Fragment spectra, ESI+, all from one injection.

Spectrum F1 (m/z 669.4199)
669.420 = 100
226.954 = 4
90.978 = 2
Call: Ion formula C34H62NaO11+; adduct and structure open. This ion alone may not settle the call. Retention time: 690 s.

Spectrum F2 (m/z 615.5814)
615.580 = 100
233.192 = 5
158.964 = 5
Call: Likely inorganic or metal-containing ion. This scan alone may not settle the call. Retention time: 694 s.

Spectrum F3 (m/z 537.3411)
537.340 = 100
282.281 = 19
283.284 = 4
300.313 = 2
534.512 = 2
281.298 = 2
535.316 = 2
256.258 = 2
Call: Best ion formula, uncertain: C28H50NaO8+. This ion alone may not settle the call. Retention time: 709 s.

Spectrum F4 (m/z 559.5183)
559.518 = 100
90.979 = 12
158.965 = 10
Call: Likely inorganic or metal-containing ion. This scan alone may not settle the call. Retention time: 711 s.

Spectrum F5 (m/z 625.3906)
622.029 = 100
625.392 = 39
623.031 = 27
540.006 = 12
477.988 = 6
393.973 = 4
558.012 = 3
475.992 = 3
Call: Ion formula C32H58NaO10+; adduct and structure open. This ion alone may not settle the call. Much of the strong signal is not assigned to this ion. Retention time: 719 s.

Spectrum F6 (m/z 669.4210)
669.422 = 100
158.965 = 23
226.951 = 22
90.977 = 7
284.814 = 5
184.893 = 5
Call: Ion formula C34H62NaO11+; adduct and structure open. This ion alone may not settle the call. Retention time: 724 s.

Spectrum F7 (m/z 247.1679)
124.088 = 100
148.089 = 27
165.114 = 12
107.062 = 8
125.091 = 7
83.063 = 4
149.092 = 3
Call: Best ion formula, uncertain: C12H19N6+. Retention time: 727 s.
Peak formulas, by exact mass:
165.114 C8H13N4+ (loss of C4H6N2)
148.089 C8H10N3+ (loss of C4H9N3)
124.088 C6H10N3+
107.062 C6H7N2+

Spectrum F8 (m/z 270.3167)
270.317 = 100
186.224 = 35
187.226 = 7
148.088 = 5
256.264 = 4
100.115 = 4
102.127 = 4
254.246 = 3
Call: Ion formula C18H40N+; adduct and structure open. Likely class: Organonitrogen compounds. This scan alone may not settle the call. Retention time: 728 s.
Peak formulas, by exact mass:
270.317 precursor
186.224 C12H28N+ (loss of C6H12)
102.127 C6H16N+

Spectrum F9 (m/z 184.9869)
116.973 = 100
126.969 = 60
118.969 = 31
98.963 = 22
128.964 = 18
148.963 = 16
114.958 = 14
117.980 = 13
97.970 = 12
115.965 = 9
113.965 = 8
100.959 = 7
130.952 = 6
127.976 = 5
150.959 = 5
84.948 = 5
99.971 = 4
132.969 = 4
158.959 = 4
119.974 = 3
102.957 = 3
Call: Likely inorganic or metal-containing ion. Retention time: 732 s.

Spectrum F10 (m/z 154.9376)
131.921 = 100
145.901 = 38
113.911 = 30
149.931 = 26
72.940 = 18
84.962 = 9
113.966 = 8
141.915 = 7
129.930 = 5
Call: Likely inorganic or metal-containing ion. Retention time: 738 s.

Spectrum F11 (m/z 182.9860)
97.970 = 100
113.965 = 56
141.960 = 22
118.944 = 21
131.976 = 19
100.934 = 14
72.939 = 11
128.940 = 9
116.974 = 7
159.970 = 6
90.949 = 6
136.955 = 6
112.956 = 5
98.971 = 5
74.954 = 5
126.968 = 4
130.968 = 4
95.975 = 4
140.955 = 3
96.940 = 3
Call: Likely inorganic or metal-containing ion. Retention time: 739 s.

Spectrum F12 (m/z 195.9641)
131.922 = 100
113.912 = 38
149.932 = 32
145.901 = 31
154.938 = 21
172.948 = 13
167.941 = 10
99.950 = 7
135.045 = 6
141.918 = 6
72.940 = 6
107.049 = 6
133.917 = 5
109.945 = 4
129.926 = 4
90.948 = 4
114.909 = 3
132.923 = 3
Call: Likely inorganic or metal-containing ion. Retention time: 740 s.

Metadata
Source: Homo sapiens
Instrument: maXis
Preparation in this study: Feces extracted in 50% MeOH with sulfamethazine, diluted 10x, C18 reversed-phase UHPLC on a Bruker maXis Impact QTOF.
Method: C18 RP-UHPLC, Bruker maXis Impact
Treatment: with buffer
Extract: 50% methanol
Clinical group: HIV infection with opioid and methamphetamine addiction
Material: feces
Project: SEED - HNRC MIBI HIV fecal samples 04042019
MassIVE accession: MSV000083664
